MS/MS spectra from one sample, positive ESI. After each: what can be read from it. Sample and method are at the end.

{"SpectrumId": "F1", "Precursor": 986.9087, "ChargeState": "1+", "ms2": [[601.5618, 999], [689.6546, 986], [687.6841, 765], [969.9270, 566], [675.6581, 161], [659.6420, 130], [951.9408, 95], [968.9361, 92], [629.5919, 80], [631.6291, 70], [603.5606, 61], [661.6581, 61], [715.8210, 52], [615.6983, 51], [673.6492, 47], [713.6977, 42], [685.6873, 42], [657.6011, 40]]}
Composition C63H120NO6+; not identified further. RT 30.8 min.

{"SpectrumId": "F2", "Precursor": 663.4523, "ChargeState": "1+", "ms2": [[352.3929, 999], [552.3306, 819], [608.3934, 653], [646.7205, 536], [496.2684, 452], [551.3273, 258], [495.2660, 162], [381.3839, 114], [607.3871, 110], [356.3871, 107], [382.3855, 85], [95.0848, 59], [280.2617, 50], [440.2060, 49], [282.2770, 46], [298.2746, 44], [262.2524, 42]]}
Composition C42H64O4P+; not identified further. Much of the strong signal is not assigned to this ion. RT 30.9 min.

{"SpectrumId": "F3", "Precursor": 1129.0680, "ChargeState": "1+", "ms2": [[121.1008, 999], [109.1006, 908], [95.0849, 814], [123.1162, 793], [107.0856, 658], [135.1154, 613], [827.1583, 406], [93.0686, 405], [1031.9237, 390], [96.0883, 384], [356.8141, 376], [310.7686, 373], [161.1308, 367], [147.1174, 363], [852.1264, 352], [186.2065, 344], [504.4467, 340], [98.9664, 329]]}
Best ion formula, uncertain: C73H140NO6+. What was isolated is the M+2 isotope of that ion. RT 30.8 min.

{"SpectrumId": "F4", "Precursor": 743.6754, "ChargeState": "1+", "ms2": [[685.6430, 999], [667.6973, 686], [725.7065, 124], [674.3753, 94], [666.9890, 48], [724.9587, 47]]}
Best ion formula, uncertain: C49H88N2NaO+. A better scan would help confirm this. RT 30.9 min.

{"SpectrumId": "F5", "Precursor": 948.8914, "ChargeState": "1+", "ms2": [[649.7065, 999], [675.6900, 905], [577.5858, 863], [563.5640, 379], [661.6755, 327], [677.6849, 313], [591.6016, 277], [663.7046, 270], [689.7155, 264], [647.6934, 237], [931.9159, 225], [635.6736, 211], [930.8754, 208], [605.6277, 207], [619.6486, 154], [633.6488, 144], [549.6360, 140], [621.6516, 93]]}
Composition C60H118NO6+; not identified further. RT 31.0 min.

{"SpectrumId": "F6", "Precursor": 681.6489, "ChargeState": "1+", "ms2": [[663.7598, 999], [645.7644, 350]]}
Composition C42H85N2O4+; not identified further. A better scan would help confirm this. Much of the strong signal is not assigned to this ion. RT 31.1 min.

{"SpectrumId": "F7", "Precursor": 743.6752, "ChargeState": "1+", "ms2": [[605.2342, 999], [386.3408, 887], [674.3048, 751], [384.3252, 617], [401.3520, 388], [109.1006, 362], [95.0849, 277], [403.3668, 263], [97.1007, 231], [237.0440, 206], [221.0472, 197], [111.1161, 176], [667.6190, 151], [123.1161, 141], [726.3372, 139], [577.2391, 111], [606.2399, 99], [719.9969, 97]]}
Best ion formula, uncertain: C49H88N2NaO+. A better scan would help confirm this. RT 31.1 min.
Annotated peaks: 95.0849 C7H11+ | 97.1007 C7H13+ | 109.1006 C8H13+ | 111.1161 C8H15+ | 123.1161 C9H15+ | 384.3252 C26H42NO+ | 386.3408 C26H44NO+ | 401.3520 C26H45N2O+ | 403.3668 C26H47N2O+

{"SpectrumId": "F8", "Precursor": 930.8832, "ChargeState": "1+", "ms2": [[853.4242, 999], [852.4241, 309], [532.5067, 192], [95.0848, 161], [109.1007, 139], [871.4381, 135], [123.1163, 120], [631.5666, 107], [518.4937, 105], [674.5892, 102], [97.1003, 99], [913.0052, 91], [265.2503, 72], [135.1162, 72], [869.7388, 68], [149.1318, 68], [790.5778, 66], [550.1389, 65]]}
Best ion formula, uncertain: C60H116NO5+. A better scan would help confirm this. RT 31.1 min.

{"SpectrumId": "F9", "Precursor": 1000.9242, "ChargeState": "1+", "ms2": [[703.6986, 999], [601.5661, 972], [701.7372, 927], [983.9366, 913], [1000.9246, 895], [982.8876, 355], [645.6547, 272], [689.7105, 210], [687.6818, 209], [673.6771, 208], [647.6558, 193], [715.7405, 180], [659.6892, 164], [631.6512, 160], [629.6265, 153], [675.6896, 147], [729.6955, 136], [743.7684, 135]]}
Best ion formula, uncertain: C64H122NO6+. RT 31.1 min.

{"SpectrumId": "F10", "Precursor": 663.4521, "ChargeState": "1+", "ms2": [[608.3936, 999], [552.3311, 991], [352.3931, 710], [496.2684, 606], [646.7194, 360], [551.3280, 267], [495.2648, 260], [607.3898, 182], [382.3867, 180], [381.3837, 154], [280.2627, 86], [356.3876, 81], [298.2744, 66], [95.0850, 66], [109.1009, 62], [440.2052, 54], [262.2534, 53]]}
Composition C42H64O4P+; not identified further. RT 31.1 min.

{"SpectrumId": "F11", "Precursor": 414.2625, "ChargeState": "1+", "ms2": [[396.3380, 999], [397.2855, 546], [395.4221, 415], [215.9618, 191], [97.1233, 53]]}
Composition C25H36NO4+; not identified further. A better scan would help confirm this. Much of the strong signal is not assigned to this ion. RT 30.9 min.

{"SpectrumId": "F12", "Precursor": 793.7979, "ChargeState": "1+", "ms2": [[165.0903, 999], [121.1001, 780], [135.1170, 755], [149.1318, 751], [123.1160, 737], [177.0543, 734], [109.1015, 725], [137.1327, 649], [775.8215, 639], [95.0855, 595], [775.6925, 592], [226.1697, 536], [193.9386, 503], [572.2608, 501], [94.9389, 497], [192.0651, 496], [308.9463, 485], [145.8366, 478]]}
Best ion formula, uncertain: C52H105O4+. A better scan would help confirm this. RT 30.9 min.

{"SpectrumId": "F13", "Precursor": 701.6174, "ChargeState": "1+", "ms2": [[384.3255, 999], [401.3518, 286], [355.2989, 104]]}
Tentatively CCCCCCC(O)CCCCCCCCCCC(=O)NCc1cccc(CNC(=O)CCCCCCCCCCC(O)CCCCCC)c1 or a related isomer (C44H80N2O4, [M+H]+). Likely class: Fatty Acyls. RT 30.8 min.
Possible structures for C44H80N2O4 [M+H]+ (probability): CCCCCCC(O)CCCCCCCCCCC(=O)NCc1cccc(CNC(=O)CCCCCCCCCCC(O)CCCCCC)c1, p=53% | something else, p=47%
Annotated peaks: 355.2989 C25H39O+ | 384.3255 C26H42NO+ | 401.3518 C26H45N2O+

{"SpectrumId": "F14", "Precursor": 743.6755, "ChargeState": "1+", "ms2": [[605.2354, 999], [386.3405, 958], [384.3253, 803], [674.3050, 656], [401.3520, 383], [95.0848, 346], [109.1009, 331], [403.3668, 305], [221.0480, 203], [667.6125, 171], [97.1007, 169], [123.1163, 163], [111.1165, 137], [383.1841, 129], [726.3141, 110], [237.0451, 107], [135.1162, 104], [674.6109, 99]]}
Low-mass fragments fit 135.1162 C10H15+, 123.1163 C9H15+, 111.1165 C8H15+, 109.1009 C8H13+, 97.1007 C7H13+, 95.0848 C7H11+. RT 30.8 min.

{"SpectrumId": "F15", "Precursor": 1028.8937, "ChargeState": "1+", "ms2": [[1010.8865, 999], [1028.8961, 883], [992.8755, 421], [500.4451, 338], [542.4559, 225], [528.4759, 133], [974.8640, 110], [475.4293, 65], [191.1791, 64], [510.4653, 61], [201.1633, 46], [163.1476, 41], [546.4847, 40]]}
Mass differences fit H2O to 1010.8865, 2 H2O to 992.8755, 3 H2O to 974.8640. RT 30.9 min.

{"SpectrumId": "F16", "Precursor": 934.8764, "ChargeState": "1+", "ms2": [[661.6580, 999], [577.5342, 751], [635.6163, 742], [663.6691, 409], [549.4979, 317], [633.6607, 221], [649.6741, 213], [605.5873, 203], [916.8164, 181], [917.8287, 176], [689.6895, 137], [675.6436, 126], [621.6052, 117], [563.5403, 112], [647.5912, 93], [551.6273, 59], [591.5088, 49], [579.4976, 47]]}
Best ion formula, uncertain: C59H116NO6+. RT 30.7 min.

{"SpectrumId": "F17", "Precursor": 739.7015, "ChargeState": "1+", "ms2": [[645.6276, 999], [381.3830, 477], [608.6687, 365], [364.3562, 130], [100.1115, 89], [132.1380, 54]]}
Low-mass fragments fit 132.1380 C7H18NO+, 100.1115 C6H14N+. Candidate ion formulas, none certain: C49H91N2O2+ (83% of fragment height). RT 31.0 min.

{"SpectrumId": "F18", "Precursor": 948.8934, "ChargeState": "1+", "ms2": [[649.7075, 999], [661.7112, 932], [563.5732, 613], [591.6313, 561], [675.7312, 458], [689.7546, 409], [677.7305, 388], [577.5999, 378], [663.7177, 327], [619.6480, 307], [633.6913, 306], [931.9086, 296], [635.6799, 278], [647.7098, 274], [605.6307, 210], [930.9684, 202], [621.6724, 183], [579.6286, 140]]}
Composition C60H118NO6+; not identified further. RT 30.8 min.

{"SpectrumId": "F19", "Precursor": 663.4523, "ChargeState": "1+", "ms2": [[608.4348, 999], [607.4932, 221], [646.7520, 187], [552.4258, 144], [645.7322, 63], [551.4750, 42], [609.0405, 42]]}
Likely Tris(2,4-di-tert-butylphenyl)phosphate, CC(C)(C)c1ccc(OP(=O)(Oc2ccc(C(C)(C)C)cc2C(C)(C)C)Oc2ccc(C(C)(C)C)cc2C(C)(C)C)c(C(C)(C)C)c1 (C42H63O4P, [M+H]+). Likely class: Organic phosphoric acids and derivatives. A better scan would help confirm this. RT 30.9 min.
Possible structures for C42H63O4P [M+H]+ (probability): Tris(2,4-di-tert-butylphenyl)phosphate, CC(C)(C)c1ccc(OP(=O)(Oc2ccc(C(C)(C)C)cc2C(C)(C)C)Oc2ccc(C(C)(C)C)cc2C(C)(C)C)c(C(C)(C)C)c1, p=77% | something else, p=23%
Annotated peaks: 608.4348 C39H61O3P+•

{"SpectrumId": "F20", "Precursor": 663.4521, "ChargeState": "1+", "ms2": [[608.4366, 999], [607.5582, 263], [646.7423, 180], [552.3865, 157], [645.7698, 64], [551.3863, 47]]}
Likely Tris(2,4-di-tert-butylphenyl)phosphate, CC(C)(C)c1ccc(OP(=O)(Oc2ccc(C(C)(C)C)cc2C(C)(C)C)Oc2ccc(C(C)(C)C)cc2C(C)(C)C)c(C(C)(C)C)c1 (C42H63O4P, [M+H]+). Likely class: Organic phosphoric acids and derivatives. A better scan would help confirm this. RT 31.1 min.
Possible structures for C42H63O4P [M+H]+ (probability): Tris(2,4-di-tert-butylphenyl)phosphate, CC(C)(C)c1ccc(OP(=O)(Oc2ccc(C(C)(C)C)cc2C(C)(C)C)Oc2ccc(C(C)(C)C)cc2C(C)(C)C)c(C(C)(C)C)c1, p=77% | something else, p=23%
Annotated peaks: 608.4366 C39H61O3P+•

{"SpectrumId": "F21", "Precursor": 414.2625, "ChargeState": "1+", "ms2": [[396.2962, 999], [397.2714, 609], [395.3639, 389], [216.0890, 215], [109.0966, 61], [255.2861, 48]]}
Composition C25H36NO4+; not identified further. A better scan would help confirm this. Much of the strong signal is not assigned to this ion. RT 31.2 min.

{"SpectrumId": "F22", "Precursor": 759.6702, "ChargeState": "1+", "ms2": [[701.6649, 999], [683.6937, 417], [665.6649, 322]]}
Candidate ion formulas, none certain: C44H92N2O5P+ (84% of fragment height). RT 31.0 min.

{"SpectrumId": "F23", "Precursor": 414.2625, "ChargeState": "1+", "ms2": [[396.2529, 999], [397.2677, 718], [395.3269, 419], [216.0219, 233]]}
Best ion formula, uncertain: C25H36NO4+. RT 30.7 min.

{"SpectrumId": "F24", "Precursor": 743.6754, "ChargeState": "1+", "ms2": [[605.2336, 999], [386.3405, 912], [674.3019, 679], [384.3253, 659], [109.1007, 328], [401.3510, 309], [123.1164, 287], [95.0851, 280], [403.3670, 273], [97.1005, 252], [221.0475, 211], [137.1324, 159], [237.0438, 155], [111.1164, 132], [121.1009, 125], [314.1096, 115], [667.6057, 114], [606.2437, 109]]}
Best ion formula, uncertain: C49H88N2NaO+. A better scan would help confirm this. RT 30.9 min.
Annotated peaks: 95.0851 C7H11+ | 97.1005 C7H13+ | 109.1007 C8H13+ | 111.1164 C8H15+ | 121.1009 C9H13+ | 123.1164 C9H15+ | 137.1324 C10H17+ | 384.3253 C26H42NO+ | 386.3405 C26H44NO+ | 403.3670 C26H47N2O+

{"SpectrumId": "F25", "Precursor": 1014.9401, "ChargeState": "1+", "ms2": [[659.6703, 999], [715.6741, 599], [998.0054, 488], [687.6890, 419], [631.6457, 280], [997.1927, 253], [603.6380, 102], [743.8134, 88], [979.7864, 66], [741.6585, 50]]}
Best ion formula, uncertain: C65H124NO6+. RT 31.2 min.

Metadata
Source given for the study: soil microbial community
Instrument: LTQ Orbitrap Velos Pro
Study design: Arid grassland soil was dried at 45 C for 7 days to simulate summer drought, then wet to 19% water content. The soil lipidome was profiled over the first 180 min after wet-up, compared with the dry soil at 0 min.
Preparation in this study: Soil extracted with MPLEx (chloroform/methanol/water); lipid layer analysed by reversed-phase LC-MS/MS (CSH C18, 34 min gradient) on an LTQ Orbitrap Velos Pro, positive mode, HCD and CID.
Run details: material: arid grassland soil; method: LC-MS/MS positive mode, reversed-phase lipidomics; treatment: rewetting with water to 19% gravimetric water; time: 30 min after wet-up
Dataset: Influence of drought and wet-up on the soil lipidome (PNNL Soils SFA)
